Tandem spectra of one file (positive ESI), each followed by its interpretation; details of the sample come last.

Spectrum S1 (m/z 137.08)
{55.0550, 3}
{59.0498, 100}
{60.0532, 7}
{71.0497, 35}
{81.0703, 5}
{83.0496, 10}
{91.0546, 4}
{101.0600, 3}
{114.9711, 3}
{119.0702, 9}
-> Fragments with one fitting formula: 119.0702 C5H11O3+, 71.0497 C4H7O+, 59.0498 C3H7O+. Retention 171 s.

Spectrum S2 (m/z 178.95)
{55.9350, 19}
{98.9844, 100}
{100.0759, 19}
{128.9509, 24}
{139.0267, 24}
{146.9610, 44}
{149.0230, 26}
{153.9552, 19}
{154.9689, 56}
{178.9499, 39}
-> Likely inorganic or metal-containing ion. (p = 0.80). Retention 171 s.

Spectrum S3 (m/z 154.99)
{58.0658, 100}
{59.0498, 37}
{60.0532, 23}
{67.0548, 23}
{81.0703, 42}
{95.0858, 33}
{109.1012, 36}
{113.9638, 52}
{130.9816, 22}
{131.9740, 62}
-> Unknown. Retention 173 s.

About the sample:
Organism: Streptomyces griseoflavus
Instrument: Q Exactive
Preparation in this study: LC-purified hormaomycin analysed on a Q Exactive mass spectrometer.
Study design: LC-MS analysis of a liquid chromatography purified hormaomycin sample from Streptomyces griseoflavus W384. The single run serves as a reference for the natural product hormaomycin.
Material: hormaomycin (LC purified)
Strain: W384
Run type: standard
Method: Q Exactive
Data set: hormaomycin (Streptomyces griseoflavus W384)
Accession: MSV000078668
